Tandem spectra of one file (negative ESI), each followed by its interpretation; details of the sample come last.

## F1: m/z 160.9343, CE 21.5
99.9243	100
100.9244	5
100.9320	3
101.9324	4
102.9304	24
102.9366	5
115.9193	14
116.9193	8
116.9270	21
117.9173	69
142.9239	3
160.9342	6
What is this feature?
Reads as inorganic or metal-containing ion. The spectrum may be mixed. It comes off at 1192 s.

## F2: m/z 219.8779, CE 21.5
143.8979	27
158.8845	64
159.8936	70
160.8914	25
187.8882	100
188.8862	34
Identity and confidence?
Reads as inorganic or metal-containing ion. It comes off at 1192 s.

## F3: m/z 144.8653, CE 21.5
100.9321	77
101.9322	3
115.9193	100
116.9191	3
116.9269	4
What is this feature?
Reads as inorganic or metal-containing ion. The spectrum may be mixed. It comes off at 1193 s.

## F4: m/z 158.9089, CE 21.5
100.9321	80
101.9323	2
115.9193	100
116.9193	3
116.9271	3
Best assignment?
Reads as inorganic or metal-containing ion. The spectrum may be mixed. It comes off at 1193 s.

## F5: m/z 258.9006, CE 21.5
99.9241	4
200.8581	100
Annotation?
Reads as inorganic or metal-containing ion. This scan alone may not settle the call. It comes off at 1193 s.

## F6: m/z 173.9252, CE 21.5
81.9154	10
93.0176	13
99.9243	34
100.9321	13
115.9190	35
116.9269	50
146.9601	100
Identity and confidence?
Reads as inorganic or metal-containing ion. It comes off at 1194 s.

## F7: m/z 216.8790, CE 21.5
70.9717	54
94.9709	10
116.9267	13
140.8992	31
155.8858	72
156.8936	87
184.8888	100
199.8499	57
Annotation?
Reads as inorganic or metal-containing ion. It comes off at 1194 s.

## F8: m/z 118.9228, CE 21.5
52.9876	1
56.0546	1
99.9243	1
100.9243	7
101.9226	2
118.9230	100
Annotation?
Reads as inorganic or metal-containing ion. It comes off at 1195 s.

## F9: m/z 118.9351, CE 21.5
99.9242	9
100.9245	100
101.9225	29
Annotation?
Reads as inorganic or metal-containing ion. This scan alone may not settle the call. The spectrum may be mixed. It comes off at 1195 s.

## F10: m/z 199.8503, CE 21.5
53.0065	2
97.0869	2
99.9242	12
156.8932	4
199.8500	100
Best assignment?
Reads as inorganic or metal-containing ion. It comes off at 1195 s.

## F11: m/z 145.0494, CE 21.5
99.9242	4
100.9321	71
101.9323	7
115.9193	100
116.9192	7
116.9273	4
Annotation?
Reads as inorganic or metal-containing ion. The spectrum may be mixed. It comes off at 1196 s.

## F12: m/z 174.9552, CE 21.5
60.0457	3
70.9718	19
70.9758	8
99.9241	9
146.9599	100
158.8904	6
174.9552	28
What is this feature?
Reads as inorganic or metal-containing ion. This scan alone may not settle the call. It comes off at 1196 s.

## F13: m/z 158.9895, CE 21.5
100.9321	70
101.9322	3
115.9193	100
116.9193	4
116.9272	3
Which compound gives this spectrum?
Reads as inorganic or metal-containing ion. The spectrum may be mixed. It comes off at 1196 s.

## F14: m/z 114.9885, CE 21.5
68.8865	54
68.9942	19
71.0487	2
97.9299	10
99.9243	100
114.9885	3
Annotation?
Reads as inorganic or metal-containing ion. The spectrum may be mixed. It comes off at 1196 s.

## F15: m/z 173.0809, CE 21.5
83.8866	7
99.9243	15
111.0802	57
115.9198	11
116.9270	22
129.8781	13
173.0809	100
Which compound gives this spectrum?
Reads as inorganic or metal-containing ion. This scan alone may not settle the call. It comes off at 1196 s.

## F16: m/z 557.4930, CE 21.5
69.8995	5
247.9067	4
513.5043	11	C36H65O-
557.4935	100	C37H65O3- precursor
Which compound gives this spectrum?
Tentative composition C37H65O3-. This scan alone may not settle the call. It comes off at 1196 s.

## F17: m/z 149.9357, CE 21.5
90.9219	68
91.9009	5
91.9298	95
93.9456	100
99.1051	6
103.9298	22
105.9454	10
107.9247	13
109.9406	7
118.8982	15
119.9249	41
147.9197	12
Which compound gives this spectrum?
Reads as inorganic or metal-containing ion. It comes off at 1197 s.

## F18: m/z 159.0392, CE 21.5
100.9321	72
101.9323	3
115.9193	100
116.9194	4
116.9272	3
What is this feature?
Reads as inorganic or metal-containing ion. The spectrum may be mixed. It comes off at 1197 s.

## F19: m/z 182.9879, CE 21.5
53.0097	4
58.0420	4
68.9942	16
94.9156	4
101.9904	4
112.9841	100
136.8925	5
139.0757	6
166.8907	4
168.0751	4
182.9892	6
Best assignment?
Reads as inorganic or metal-containing ion. It comes off at 1197 s.

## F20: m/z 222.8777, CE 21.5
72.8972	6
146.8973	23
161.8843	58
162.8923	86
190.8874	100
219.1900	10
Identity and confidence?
Reads as inorganic or metal-containing ion. It comes off at 1198 s.

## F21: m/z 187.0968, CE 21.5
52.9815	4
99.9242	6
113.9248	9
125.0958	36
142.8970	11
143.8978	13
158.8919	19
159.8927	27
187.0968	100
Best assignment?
Reads as inorganic or metal-containing ion. This scan alone may not settle the call. It comes off at 1198 s.

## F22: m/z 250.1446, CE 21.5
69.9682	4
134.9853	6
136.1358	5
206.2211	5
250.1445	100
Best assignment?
Reads as inorganic or metal-containing ion. This scan alone may not settle the call. It comes off at 1199 s.

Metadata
Species: Solanum lycopersicum
Acquired on: Thermo Q Exactive Plus Orbitrap
Strain: Moneymaker
Method: C30 reversed phase, negative mode
Treatment: hypoxia (48 h waterlogging)
Material: roots
Extract: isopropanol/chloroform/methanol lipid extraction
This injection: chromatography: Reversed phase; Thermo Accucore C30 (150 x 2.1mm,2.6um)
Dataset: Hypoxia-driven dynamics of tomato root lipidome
